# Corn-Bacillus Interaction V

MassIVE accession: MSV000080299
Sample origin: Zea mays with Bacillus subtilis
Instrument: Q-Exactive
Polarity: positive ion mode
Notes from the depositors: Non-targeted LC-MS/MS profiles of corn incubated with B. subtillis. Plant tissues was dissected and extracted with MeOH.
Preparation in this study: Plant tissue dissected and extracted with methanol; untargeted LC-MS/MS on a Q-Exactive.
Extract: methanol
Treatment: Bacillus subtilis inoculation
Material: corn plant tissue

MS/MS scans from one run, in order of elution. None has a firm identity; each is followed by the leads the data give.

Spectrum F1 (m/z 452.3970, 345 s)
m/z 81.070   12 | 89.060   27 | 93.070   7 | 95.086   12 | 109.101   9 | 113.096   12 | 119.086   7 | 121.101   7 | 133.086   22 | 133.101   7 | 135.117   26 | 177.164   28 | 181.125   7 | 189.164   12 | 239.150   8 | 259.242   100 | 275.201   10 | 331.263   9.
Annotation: C24H54NO6+; most likely C24H50O6 as [M+NH4]+. No structure assigned.
Peak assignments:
- m/z 81.070 C6H9+
- m/z 93.070 C7H9+
- m/z 95.086 C7H11+
- m/z 109.101 C8H13+
- m/z 113.096 C7H13O+
- m/z 119.086 C9H11+
- m/z 133.101 C10H13+
- m/z 135.117 C10H15+
- m/z 177.164 C13H21+
- m/z 189.164 C14H21+
- m/z 239.150 C10H23O6+
Possible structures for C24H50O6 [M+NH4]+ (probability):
- CCCCCCCCCCCCCCOCCOCCOCCOCCOCCO (38%)
- not listed (62%)

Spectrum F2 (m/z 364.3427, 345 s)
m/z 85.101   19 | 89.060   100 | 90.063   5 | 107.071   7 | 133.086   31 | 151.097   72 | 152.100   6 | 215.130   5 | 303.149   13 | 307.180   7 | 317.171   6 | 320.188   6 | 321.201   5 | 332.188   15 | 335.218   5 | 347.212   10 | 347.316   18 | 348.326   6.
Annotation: Tentative composition C20H46NO4+. A better scan would help confirm this.
Peak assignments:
- m/z 85.101 C6H13+
- m/z 107.071 C4H11O3+
- m/z 151.097 C6H15O4+
- m/z 347.316 C20H43O4+ loss of NH3
Possible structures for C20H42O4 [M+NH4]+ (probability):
- 2-[2-(2-tetradecoxyethoxy)ethoxy]ethanol, CCCCCCCCCCCCCCOCCOCCOCCO (28%)
- 2-[2-(2-tetradecan-2-yloxyethoxy)ethoxy]ethanol, CCCCCCCCCCCCC(C)OCCOCCOCCO (4%)
- not listed (68%)

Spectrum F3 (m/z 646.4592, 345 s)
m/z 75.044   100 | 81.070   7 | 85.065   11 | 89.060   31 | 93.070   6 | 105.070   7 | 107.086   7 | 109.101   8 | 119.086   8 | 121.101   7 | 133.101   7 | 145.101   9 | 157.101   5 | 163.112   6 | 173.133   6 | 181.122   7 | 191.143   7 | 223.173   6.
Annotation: Low-mass fragments fit 173.133 C13H17+, 157.101 C12H13+, 145.101 C11H13+, 133.101 C10H13+, 119.086 C9H11+, 109.101 C8H13+, 107.086 C8H11+, 105.070 C8H9+, 93.070 C7H9+, 89.060 C4H9O2+, 81.070 C6H9+, 75.044 C3H7O2+.

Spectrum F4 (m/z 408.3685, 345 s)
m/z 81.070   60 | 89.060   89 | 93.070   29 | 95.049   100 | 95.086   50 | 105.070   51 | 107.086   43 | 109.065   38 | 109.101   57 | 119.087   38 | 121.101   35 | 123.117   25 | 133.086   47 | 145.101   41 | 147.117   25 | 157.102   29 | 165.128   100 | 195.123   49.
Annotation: [M+NH4]+ of C22H46O5; a weak lead is 2-[2-[2-(2-tetradecoxyethoxy)ethoxy]ethoxy]ethanol, CCCCCCCCCCCCCCOCCOCCOCCOCCO or something close to it.
Peak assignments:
- m/z 81.070 C6H9+
- m/z 93.070 C7H9+
- m/z 95.049 C6H7O+
- m/z 95.086 C7H11+
- m/z 105.070 C8H9+
- m/z 107.086 C8H11+
- m/z 109.065 C7H9O+
- m/z 109.101 C8H13+
- m/z 123.117 C9H15+
- m/z 145.101 C11H13+
- m/z 147.117 C11H15+
- m/z 165.128 C11H17O+
- m/z 195.123 C8H19O5+
Possible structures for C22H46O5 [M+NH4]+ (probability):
- 2-[2-[2-(2-tetradecoxyethoxy)ethoxy]ethoxy]ethanol, CCCCCCCCCCCCCCOCCOCCOCCOCCO (34%)
- not listed (66%)

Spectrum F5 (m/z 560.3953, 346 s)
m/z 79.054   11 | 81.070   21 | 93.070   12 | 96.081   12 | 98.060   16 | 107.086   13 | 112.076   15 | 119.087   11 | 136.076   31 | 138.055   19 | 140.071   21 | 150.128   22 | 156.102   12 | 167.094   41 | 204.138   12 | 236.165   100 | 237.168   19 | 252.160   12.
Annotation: Candidate ion formulas, none certain: C33H54NO6+ (91% of fragment height). Assuming C33H54NO6+: main product ions: 252.160 C14H22NO3+, 236.165 C14H22NO2+, 204.138 C13H18NO+, 156.102 C8H14NO2+, 150.128 C10H16N+, 107.086 C8H11+, 93.070 C7H9+, 81.070 C6H9+, 79.054 C6H7+.

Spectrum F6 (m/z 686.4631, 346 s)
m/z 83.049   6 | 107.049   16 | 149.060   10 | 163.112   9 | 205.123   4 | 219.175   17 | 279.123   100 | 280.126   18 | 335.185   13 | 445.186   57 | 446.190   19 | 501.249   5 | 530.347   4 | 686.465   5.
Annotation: C40H64NO8+; most likely C40H60O8 as [M+NH4]+. No structure assigned.
Peak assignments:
- m/z 83.049 C5H7O+
- m/z 107.049 C7H7O+
- m/z 149.060 C9H9O2+
- m/z 163.112 C11H15O+
- m/z 205.123 C13H17O2+
- m/z 219.175 C15H23O+
- m/z 279.123 C15H19O5+
- m/z 335.185 C19H27O5+
- m/z 445.186 C24H29O8+
- m/z 501.249 C28H37O8+ loss of C12H27N
- m/z 530.347 C31H48NO6+ loss of C9H16O2
- m/z 686.465 precursor
Possible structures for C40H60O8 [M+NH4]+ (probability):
- CC(COC=O)(COC(=O)CCc1cc(C(C)(C)C)c(O)c(C(C)(C)C)c1)COC(=O)CCc1cc(C(C)(C)C)c(O)c(C(C)(C)C)c1 (8%)
- CC(C)(C)c1cc(CCC(=O)OCC2(COC(=O)CCc3cc(C(C)(C)C)c(O)c(C(C)(C)C)c3)COCOC2)cc(C(C)(C)C)c1O (in silico) (4%)
- not listed (88%)

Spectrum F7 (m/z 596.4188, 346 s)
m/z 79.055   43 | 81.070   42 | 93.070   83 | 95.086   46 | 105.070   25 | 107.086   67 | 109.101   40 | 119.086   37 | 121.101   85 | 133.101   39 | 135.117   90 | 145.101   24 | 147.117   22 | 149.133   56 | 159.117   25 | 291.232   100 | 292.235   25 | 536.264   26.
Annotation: Candidate ion formulas, none certain: C33H58NO8+ (92% of fragment height). Low-mass fragments fit 159.117 C12H15+, 149.133 C11H17+, 147.117 C11H15+, 145.101 C11H13+, 135.117 C10H15+, 133.101 C10H13+, 119.086 C9H11+, 109.101 C8H13+, 107.086 C8H11+, 105.070 C8H9+, 95.086 C7H11+, 93.070 C7H9+, 81.070 C6H9+, 79.055 C6H7+.

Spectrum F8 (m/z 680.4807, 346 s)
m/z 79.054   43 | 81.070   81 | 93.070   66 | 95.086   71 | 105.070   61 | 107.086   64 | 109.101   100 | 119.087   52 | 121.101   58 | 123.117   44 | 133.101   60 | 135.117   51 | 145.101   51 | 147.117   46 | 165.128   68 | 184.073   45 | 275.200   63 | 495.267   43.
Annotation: Tentative composition C42H67NO4P+. A better scan would help confirm this.
Peak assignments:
- m/z 79.054 C6H7+
- m/z 81.070 C6H9+
- m/z 93.070 C7H9+
- m/z 95.086 C7H11+
- m/z 105.070 C8H9+
- m/z 107.086 C8H11+
- m/z 109.101 C8H13+
- m/z 123.117 C9H15+
- m/z 133.101 C10H13+
- m/z 135.117 C10H15+
- m/z 145.101 C11H13+
- m/z 147.117 C11H15+
- m/z 165.128 C11H17O+
- m/z 184.073 C5H15NO4P+
- m/z 495.267 C30H40O4P+ loss of C12H27N

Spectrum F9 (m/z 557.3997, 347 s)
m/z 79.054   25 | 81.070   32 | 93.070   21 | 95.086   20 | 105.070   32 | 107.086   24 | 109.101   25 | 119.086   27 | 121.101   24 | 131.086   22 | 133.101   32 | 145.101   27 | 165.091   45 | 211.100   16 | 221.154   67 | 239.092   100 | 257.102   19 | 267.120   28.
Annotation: Low-mass fragments fit 145.101 C11H13+, 133.101 C10H13+, 131.086 C10H11+, 119.086 C9H11+, 109.101 C8H13+, 107.086 C8H11+, 105.070 C8H9+, 95.086 C7H11+, 93.070 C7H9+, 81.070 C6H9+, 79.054 C6H7+.

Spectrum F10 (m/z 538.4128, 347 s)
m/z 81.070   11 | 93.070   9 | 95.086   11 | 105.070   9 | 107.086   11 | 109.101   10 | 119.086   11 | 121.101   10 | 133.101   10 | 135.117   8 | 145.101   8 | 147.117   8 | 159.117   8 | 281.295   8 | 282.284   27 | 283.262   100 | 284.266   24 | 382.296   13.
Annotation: Tentative composition C31H56NO6+.
Peak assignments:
- m/z 81.070 C6H9+
- m/z 93.070 C7H9+
- m/z 95.086 C7H11+
- m/z 105.070 C8H9+
- m/z 107.086 C8H11+
- m/z 109.101 C8H13+
- m/z 119.086 C9H11+
- m/z 133.101 C10H13+
- m/z 135.117 C10H15+
- m/z 145.101 C11H13+
- m/z 147.117 C11H15+
- m/z 159.117 C12H15+
- m/z 283.262 C18H35O2+
- m/z 382.296 C22H40NO4+ loss of C9H16O2

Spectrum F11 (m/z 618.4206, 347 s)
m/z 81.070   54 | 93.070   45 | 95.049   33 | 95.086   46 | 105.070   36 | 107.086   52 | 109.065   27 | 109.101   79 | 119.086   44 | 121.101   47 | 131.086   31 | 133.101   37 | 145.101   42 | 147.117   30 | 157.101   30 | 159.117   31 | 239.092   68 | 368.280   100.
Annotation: Tentative composition C32H60NO10+.
Peak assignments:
- m/z 81.070 C6H9+
- m/z 93.070 C7H9+
- m/z 95.049 C6H7O+
- m/z 95.086 C7H11+
- m/z 105.070 C8H9+
- m/z 107.086 C8H11+
- m/z 109.065 C7H9O+
- m/z 109.101 C8H13+
- m/z 119.086 C9H11+
- m/z 131.086 C10H11+
- m/z 133.101 C10H13+
- m/z 145.101 C11H13+
- m/z 147.117 C11H15+
- m/z 157.101 C12H13+
- m/z 159.117 C12H15+
- m/z 239.092 C12H15O5+
- m/z 368.280 C21H38NO4+

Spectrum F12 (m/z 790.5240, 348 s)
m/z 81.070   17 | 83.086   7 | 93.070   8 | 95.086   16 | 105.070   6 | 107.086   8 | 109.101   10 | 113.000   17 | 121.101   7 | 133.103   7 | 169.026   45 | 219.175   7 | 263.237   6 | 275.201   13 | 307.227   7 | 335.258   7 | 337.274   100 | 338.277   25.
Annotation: Low-mass fragments fit 109.101 C8H13+, 107.086 C8H11+, 105.070 C8H9+, 95.086 C7H11+, 93.070 C7H9+, 83.086 C6H11+, 81.070 C6H9+.

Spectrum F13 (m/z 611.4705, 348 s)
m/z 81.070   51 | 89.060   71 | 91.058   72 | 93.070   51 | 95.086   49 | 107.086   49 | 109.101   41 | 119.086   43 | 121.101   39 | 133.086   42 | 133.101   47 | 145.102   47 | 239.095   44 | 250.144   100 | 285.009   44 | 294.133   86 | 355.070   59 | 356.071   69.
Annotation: Ion formula C39H63O5+; adduct and structure open. A better scan would help confirm this.
Peak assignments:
- m/z 81.070 C6H9+
- m/z 93.070 C7H9+
- m/z 95.086 C7H11+
- m/z 107.086 C8H11+
- m/z 109.101 C8H13+
- m/z 119.086 C9H11+
- m/z 133.101 C10H13+
- m/z 145.102 C11H13+

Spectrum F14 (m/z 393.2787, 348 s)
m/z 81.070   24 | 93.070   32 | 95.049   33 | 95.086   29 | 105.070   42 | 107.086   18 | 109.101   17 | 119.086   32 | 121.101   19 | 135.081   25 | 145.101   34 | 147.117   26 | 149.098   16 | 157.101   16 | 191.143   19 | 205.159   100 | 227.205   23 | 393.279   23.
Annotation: Tentative composition C27H37O2+.
Peak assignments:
- m/z 81.070 C6H9+
- m/z 93.070 C7H9+
- m/z 95.049 C6H7O+
- m/z 95.086 C7H11+
- m/z 105.070 C8H9+
- m/z 107.086 C8H11+
- m/z 109.101 C8H13+
- m/z 119.086 C9H11+
- m/z 135.081 C9H11O+
- m/z 145.101 C11H13+
- m/z 147.117 C11H15+
- m/z 157.101 C12H13+
- m/z 191.143 C13H19O+
- m/z 205.159 C14H21O+ loss of C13H16O
- m/z 393.279 precursor

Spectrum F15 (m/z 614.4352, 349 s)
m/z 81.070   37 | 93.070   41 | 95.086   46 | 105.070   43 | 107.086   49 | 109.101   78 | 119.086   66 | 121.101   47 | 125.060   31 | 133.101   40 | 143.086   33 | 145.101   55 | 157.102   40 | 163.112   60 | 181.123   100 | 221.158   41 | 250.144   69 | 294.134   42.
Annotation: Low-mass fragments fit 157.102 C12H13+, 145.101 C11H13+, 143.086 C11H11+, 133.101 C10H13+, 125.060 C7H9O2+, 119.086 C9H11+, 109.101 C8H13+, 107.086 C8H11+, 105.070 C8H9+, 95.086 C7H11+, 93.070 C7H9+, 81.070 C6H9+.

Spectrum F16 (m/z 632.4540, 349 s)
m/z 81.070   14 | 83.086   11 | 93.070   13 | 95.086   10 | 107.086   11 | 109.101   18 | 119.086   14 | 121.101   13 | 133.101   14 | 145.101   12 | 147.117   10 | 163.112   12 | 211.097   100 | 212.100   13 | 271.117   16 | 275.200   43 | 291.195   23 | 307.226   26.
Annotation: Candidate ion formulas, none certain: C37H62NO7+ (96% of fragment height). Assuming C37H62NO7+: peaks explained: 307.226 C19H31O3+, 291.195 C18H27O3+, 275.200 C18H27O2+, 271.117 C13H19O6+, 211.097 C11H15O4+, 163.112 C11H15O+, 147.117 C11H15+, 145.101 C11H13+, 133.101 C10H13+, 119.086 C9H11+, 109.101 C8H13+, 107.086 C8H11+, 95.086 C7H11+, 93.070 C7H9+, 83.086 C6H11+, 81.070 C6H9+.

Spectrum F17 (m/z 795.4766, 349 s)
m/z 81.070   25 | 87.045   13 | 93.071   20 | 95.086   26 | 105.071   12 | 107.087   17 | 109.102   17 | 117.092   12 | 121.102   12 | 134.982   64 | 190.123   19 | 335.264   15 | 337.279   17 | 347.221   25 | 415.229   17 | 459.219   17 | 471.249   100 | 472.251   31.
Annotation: Low-mass fragments fit 117.092 C6H13O2+, 105.071 C8H9+, 95.086 C7H11+, 93.071 C7H9+, 87.045 C4H7O2+, 81.070 C6H9+.

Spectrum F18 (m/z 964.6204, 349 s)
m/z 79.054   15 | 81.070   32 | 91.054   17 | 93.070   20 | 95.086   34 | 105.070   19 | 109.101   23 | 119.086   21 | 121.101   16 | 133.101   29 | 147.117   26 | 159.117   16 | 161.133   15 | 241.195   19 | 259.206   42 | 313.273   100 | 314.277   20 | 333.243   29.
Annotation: Low-mass fragments fit 161.133 C12H17+, 159.117 C12H15+, 147.117 C11H15+, 133.101 C10H13+, 119.086 C9H11+, 109.101 C8H13+, 105.070 C8H9+, 95.086 C7H11+, 93.070 C7H9+, 91.054 C7H7+, 81.070 C6H9+, 79.054 C6H7+.

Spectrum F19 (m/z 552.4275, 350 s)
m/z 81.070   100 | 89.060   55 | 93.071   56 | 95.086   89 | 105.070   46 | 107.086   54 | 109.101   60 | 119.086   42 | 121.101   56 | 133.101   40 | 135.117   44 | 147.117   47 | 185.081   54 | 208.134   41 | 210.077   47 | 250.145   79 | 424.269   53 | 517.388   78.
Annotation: Low-mass fragments fit 147.117 C11H15+, 135.117 C10H15+, 133.101 C10H13+, 119.086 C9H11+, 109.101 C8H13+, 107.086 C8H11+, 105.070 C8H9+, 95.086 C7H11+, 93.071 C7H9+, 89.060 C4H9O2+, 81.070 C6H9+.

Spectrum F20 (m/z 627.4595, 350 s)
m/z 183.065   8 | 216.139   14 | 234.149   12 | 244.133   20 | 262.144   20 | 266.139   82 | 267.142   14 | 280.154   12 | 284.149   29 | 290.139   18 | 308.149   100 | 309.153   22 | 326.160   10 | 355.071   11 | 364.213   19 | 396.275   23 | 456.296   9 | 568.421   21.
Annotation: C34H63N2O8+; most likely C34H59NO8 as [M+NH4]+. No structure assigned. A better scan would help confirm this.
Peak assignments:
- m/z 183.065 C9H11O4+
- m/z 216.139 C14H18NO+
- m/z 234.149 C14H20NO2+
- m/z 244.133 C15H18NO2+
- m/z 262.144 C15H20NO3+
- m/z 266.139 C14H20NO4+
- m/z 280.154 C15H22NO4+
- m/z 284.149 C14H22NO5+
- m/z 290.139 C16H20NO4+
- m/z 308.149 C16H22NO5+
- m/z 326.160 C16H24NO6+
- m/z 396.275 C22H38NO5+
- m/z 456.296 C24H42NO7+ loss of C10H21NO
- m/z 568.421 C32H58NO7+ loss of C2H5NO

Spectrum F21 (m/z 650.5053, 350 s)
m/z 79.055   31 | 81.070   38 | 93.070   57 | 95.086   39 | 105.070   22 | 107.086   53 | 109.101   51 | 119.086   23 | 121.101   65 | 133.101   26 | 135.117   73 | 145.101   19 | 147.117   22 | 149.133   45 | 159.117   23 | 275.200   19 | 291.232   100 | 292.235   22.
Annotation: Low-mass fragments fit 159.117 C12H15+, 149.133 C11H17+, 147.117 C11H15+, 145.101 C11H13+, 135.117 C10H15+, 133.101 C10H13+, 119.086 C9H11+, 109.101 C8H13+, 107.086 C8H11+, 105.070 C8H9+, 95.086 C7H11+, 93.070 C7H9+, 81.070 C6H9+, 79.055 C6H7+.

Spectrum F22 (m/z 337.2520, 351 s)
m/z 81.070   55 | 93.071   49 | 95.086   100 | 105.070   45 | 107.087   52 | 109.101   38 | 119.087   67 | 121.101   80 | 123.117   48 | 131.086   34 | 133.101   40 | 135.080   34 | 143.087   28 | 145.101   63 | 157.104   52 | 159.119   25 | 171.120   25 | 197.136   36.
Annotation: Tentative composition C24H33O+.
Peak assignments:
- m/z 81.070 C6H9+
- m/z 95.086 C7H11+
- m/z 105.070 C8H9+
- m/z 109.101 C8H13+
- m/z 123.117 C9H15+
- m/z 131.086 C10H11+
- m/z 133.101 C10H13+
- m/z 135.080 C9H11O+
- m/z 145.101 C11H13+ loss of C13H20O

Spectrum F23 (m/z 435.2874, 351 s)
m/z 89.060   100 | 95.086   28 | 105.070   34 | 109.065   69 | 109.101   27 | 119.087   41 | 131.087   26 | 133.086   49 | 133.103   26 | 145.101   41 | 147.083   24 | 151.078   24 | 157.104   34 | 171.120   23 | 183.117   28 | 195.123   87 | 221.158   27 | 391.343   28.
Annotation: Low-mass fragments fit 145.101 C11H13+, 133.086 C6H13O3+, 109.101 C8H13+, 105.070 C8H9+, 95.086 C7H11+, 89.060 C4H9O2+.

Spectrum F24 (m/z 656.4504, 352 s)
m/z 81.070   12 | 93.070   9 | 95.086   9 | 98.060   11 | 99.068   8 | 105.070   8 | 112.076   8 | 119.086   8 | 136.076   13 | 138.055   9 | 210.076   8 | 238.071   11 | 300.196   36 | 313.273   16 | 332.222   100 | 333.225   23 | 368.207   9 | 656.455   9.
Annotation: Candidate ion formulas, none certain: C34H62N3O9+ (96% of fragment height). Low-mass fragments fit 119.086 C9H11+, 105.070 C8H9+, 95.086 C7H11+, 93.070 C7H9+, 81.070 C6H9+.

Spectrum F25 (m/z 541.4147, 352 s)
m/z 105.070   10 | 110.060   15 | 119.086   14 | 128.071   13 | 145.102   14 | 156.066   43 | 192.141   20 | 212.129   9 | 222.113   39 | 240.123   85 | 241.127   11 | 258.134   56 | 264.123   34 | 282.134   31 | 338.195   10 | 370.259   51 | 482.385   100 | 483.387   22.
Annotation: Low-mass fragments fit 145.102 C11H13+, 119.086 C9H11+, 105.070 C8H9+.
